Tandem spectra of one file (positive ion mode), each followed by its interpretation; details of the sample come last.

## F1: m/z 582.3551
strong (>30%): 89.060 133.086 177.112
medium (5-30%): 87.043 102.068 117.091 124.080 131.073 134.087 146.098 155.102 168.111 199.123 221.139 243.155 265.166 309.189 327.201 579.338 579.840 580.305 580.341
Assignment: Low-mass fragments fit 117.091 C6H13O2+, 89.060 C4H9O2+, 87.043 C4H7O2+. Often a marker: 89.060 (polyethylene glycol unit); isomers are possible. Retention time: 217 s.

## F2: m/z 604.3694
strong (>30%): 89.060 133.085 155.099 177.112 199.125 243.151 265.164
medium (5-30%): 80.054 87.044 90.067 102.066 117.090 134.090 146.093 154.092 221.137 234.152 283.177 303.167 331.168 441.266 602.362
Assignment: Best ion formula, uncertain: C30H54NO11+. A better scan would help confirm this. (p = 0.81). Retention time: 218 s.
Assigned peaks: 441.266 C20H41O10+; 331.168 C23H23O2+; 265.164 C12H25O6+; 221.137 C10H21O5+; 177.112 C8H17O4+; 133.085 C6H13O3+; 117.090 C6H13O2+; 89.060 C4H9O2+; 87.044 C4H7O2+

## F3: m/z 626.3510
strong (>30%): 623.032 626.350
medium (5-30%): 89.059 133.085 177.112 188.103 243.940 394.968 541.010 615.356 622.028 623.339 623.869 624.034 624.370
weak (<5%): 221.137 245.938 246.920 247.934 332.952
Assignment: Ion formula C30H53NNaO11+; adduct and structure open. Another ion of the same compound would help confirm this. Much of the strong signal is not assigned to this ion. Retention time: 218 s.

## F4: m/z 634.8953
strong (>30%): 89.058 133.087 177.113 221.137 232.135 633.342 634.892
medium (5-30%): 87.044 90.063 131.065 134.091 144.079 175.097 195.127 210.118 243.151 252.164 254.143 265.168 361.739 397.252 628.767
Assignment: Low-mass fragments fit 89.058 C4H9O2+, 87.044 C4H7O2+. Often a marker: 89.058 (polyethylene glycol unit); isomers are possible. Retention time: 219 s.

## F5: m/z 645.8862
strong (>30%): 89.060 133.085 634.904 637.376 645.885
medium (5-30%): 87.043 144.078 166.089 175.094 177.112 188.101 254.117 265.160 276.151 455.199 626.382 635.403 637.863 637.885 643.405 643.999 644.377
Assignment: Low-mass fragments fit 89.060 C4H9O2+, 87.043 C4H7O2+. Often a marker: 89.060 (polyethylene glycol unit); isomers are possible. Retention time: 220 s.

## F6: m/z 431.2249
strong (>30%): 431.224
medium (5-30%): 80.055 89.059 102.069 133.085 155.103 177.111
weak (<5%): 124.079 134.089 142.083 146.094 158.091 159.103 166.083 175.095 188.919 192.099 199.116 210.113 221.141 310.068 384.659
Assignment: Ion C19H36NaO9+, likely [M+Na]+ of C19H36O9; structure open. Another ion of the same compound would help confirm this. (p = 0.86). Retention time: 221 s.
Assigned peaks: 431.224 C19H36NaO9+ (precursor); 177.111 C8H17O4+; 175.095 C8H15O4+; 155.103 C7H16NaO2+; 133.085 C6H13O3+; 89.059 C4H9O2+

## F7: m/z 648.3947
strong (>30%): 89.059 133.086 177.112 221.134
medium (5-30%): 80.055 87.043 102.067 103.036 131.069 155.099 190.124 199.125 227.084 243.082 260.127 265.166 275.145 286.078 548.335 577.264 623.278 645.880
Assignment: Best ion formula, uncertain: C32H58NO12+. (p = 0.61). Retention time: 222 s.
Assigned peaks: 286.078 C8H16NO10+; 260.127 C15H18NO3+; 227.084 C18H11+; 177.112 C8H17O4+; 133.086 C6H13O3+; 131.069 C6H11O3+; 89.059 C4H9O2+; 87.043 C4H7O2+

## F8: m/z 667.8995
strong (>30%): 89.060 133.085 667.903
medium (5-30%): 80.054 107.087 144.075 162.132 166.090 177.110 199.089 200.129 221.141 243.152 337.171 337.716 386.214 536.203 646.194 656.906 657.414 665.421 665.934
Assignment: Low-mass fragments fit 144.075 C5H10N3O2+, 89.060 C4H9O2+. Often a marker: 89.060 (polyethylene glycol unit); isomers are possible. Retention time: 222 s.

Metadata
Sample origin: Homo sapiens
Mass spectrometer: maXis impact HD
Extract: 90% ethanol-water
Method: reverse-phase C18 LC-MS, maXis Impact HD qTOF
Material: stool (fecal swab)
Study: American Gut Phase 1 - Metabolomics
